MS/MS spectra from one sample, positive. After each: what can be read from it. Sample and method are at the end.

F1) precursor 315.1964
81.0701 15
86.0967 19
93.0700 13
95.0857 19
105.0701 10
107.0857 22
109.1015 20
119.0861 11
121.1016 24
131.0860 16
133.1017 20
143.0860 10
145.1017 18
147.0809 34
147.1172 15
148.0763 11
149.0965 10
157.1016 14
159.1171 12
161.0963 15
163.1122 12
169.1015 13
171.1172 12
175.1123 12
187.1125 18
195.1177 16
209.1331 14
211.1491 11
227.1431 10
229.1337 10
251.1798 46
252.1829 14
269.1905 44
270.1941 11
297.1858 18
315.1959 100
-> Neutral losses: H2O to 297.1858, CH2O2 to 269.1905, CH2O2 + H2O to 251.1798. Small ions: 171.1172 C13H15+, 169.1015 C13H13+, 163.1122 C11H15O+, 159.1171 C12H15+, 157.1016 C12H13+, 149.0965 C10H13O+, 147.1172 C11H15+, 145.1017 C11H13+, 143.0860 C11H11+, 133.1017 C10H13+, 131.0860 C10H11+, 121.1016 C9H13+, 119.0861 C9H11+, 109.1015 C8H13+, 107.0857 C8H11+, 105.0701 C8H9+, 95.0857 C7H11+, 93.0700 C7H9+, 86.0967 C5H12N+, 81.0701 C6H9+. No formula scored well. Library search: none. Eluted at 3.0 min.

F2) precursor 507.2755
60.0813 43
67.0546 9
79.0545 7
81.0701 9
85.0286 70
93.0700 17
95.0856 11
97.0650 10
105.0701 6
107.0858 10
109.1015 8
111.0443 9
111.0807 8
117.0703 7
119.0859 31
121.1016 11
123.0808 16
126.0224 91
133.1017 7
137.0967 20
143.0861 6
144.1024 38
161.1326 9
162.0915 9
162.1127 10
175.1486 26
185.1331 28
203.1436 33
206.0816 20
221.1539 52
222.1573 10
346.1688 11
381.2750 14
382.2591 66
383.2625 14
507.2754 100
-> Ion C23H43N2O8S+, likely [M+H]+ of C23H42N2O8S; structure open. (p = 0.78). Eluted at 3.1 min.
Possible structures for C23H42N2O8S [M+H]+ (probability): C[N+](C)(C)CC(CC(=O)[O-])OC(=O)CCCCCCCC=CCCCC(=O)NCCS(=O)(=O)O (in silico): 11%; not listed: 89%
Peaks: 60.0813 C3H10N+; 67.0546 C5H7+; 79.0545 C6H7+; 81.0701 C6H9+; 85.0286 C4H5O2+; 93.0700 C7H9+; 95.0856 C7H11+; 97.0650 C6H9O+; 105.0701 C8H9+; 107.0858 C8H11+; 109.1015 C8H13+; 111.0443 C6H7O2+; 111.0807 C7H11O+; 117.0703 C9H9+; 119.0859 C9H11+; 121.1016 C9H13+; 123.0808 C8H11O+; 126.0224 C2H8NO3S+; 133.1017 C10H13+; 137.0967 C9H13O+; 143.0861 C11H11+; 144.1024 C7H14NO2+; 161.1326 C12H17+; 162.0915 C10H12NO+; 162.1127 C7H16NO3+; 175.1486 C13H19+; 185.1331 C14H17+; 203.1436 C14H19O+; 206.0816 C11H12NO3+; 221.1539 C14H21O2+; 346.1688 C16H28NO5S+; 381.2750 C21H37N2O4+; 382.2591 C21H36NO5+; 507.2754 C23H43N2O8S+ (precursor)

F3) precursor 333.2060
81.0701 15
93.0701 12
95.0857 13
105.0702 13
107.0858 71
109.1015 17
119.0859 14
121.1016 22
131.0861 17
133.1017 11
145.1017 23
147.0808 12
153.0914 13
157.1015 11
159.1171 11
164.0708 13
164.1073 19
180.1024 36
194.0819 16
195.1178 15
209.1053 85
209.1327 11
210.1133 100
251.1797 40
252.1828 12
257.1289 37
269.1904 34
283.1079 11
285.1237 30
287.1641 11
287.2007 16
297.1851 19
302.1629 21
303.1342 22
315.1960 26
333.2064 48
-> Composition C20H29O4+; not identified further. (p = 0.98). Eluted at 3.1 min.
Possible structures for C20H28O4 [M+H]+ (probability): CC(C)(O)c1ccc2c(c1)C(O)CC1C(C)(C(=O)O)CCCC21C: 31%; not listed: 69%
Peaks: 81.0701 C6H9+; 93.0701 C7H9+; 95.0857 C7H11+; 105.0702 C8H9+; 107.0858 C8H11+; 109.1015 C8H13+; 119.0859 C9H11+; 121.1016 C9H13+; 131.0861 C10H11+; 133.1017 C10H13+; 145.1017 C11H13+; 147.0808 C10H11O+; 153.0914 C9H13O2+; 157.1015 C12H13+; 159.1171 C12H15+; 251.1797 C19H23+; 269.1904 C19H25O+; 287.1641 C18H23O3+; 287.2007 C19H27O2+; 297.1851 C20H25O2+; 315.1960 C20H27O3+; 333.2064 C20H29O4+ (precursor)

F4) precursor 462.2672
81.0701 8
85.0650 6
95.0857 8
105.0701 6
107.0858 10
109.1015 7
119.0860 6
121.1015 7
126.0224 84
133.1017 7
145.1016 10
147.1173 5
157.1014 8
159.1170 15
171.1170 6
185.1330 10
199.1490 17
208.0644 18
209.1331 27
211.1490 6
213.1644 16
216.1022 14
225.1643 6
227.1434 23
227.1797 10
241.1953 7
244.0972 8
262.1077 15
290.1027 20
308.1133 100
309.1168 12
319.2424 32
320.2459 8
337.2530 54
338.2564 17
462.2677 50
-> Ion formula probably C26H40NO4S+. Possibly formed in the source. (p = 0.64). Eluted at 3.0 min.
Peaks: 81.0701 C6H9+; 85.0650 C5H9O+; 95.0857 C7H11+; 105.0701 C8H9+; 107.0858 C8H11+; 109.1015 C8H13+; 119.0860 C9H11+; 121.1015 C9H13+; 126.0224 C2H8NO3S+; 133.1017 C10H13+; 145.1016 C11H13+; 147.1173 C11H15+; 157.1014 C12H13+; 159.1170 C12H15+; 171.1170 C13H15+; 185.1330 C14H17+; 199.1490 C15H19+; 208.0644 C7H14NO4S+; 209.1331 C16H17+; 211.1490 C16H19+; 213.1644 C16H21+; 216.1022 C13H14NO2+; 225.1643 C17H21+; 227.1434 C16H19O+; 227.1797 C17H23+; 241.1953 C18H25+; 244.0972 C14H14NO3+; 262.1077 C14H16NO4+; 319.2424 C24H31+; 337.2530 C24H33O+; 462.2677 C26H40NO4S+ (precursor)

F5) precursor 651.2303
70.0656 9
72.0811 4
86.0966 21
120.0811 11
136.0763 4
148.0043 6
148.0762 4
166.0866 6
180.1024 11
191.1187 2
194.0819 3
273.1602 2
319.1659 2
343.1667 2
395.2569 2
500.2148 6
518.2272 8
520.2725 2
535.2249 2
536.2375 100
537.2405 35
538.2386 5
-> Small ions: 120.0811 C8H10N+, 86.0966 C5H12N+, 70.0656 C4H8N+. No formula scored well. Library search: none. Eluted at 3.0 min.

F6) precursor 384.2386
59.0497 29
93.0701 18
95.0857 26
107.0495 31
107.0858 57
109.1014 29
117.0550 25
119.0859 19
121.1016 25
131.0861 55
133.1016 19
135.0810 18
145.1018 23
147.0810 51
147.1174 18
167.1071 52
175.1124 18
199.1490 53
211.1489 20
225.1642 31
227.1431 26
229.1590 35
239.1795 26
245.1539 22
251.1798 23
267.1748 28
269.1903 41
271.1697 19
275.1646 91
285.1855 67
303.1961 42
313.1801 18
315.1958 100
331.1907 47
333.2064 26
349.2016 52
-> Composition C20H34NO6+; not identified further. (p = 0.92). Eluted at 3.0 min.
Peaks: 59.0497 C3H7O+; 93.0701 C7H9+; 95.0857 C7H11+; 107.0495 C7H7O+; 107.0858 C8H11+; 109.1014 C8H13+; 117.0550 C5H9O3+; 119.0859 C9H11+; 121.1016 C9H13+; 131.0861 C10H11+; 133.1016 C10H13+; 135.0810 C9H11O+; 145.1018 C11H13+; 147.0810 C10H11O+; 147.1174 C11H15+; 167.1071 C10H15O2+; 175.1124 C12H15O+; 199.1490 C15H19+; 211.1489 C16H19+; 225.1642 C17H21+; 239.1795 C18H23+; 251.1798 C19H23+; 267.1748 C19H23O+; 269.1903 C19H25O+; 271.1697 C18H23O2+; 275.1646 C17H23O3+; 285.1855 C19H25O2+; 303.1961 C19H27O3+; 313.1801 C20H25O3+; 331.1907 C20H27O4+; 349.2016 C20H29O5+

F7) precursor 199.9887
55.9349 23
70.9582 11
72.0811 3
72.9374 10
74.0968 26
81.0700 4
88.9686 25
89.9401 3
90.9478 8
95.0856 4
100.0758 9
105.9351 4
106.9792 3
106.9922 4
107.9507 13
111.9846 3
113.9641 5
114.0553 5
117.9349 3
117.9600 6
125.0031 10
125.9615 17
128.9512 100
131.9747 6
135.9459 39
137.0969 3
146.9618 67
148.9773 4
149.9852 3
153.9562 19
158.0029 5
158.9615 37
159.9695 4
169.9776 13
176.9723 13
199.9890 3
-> Reads as inorganic or metal-containing ion. (p = 0.80). Eluted at 3.1 min.

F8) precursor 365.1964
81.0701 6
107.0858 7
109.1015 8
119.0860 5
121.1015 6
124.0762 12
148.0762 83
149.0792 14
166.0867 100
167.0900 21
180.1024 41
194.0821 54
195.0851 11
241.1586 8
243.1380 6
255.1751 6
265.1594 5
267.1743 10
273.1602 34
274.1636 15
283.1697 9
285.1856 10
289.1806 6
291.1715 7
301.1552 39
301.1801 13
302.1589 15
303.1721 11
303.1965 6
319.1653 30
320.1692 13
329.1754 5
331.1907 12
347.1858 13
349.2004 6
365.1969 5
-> Composition C20H29O6+; not identified further. A better scan would help confirm this. Some main peaks are unassigned, so the spectrum may be mixed. Eluted at 3.0 min.

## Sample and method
Organism or sample type: Mus musculus
MS platform: Q Exactive
Study design: Fecal samples from additional Ldlr-/- mice were collected over time to study how diet and intermittent hypoxia and hypercapnia affect the gut metabolome, especially microbial conjugated bile acids. The design is longitudinal with repeated fecal sampling per mouse.
This injection: material: feces
Project: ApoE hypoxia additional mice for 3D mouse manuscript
Tags: bile acids, murine
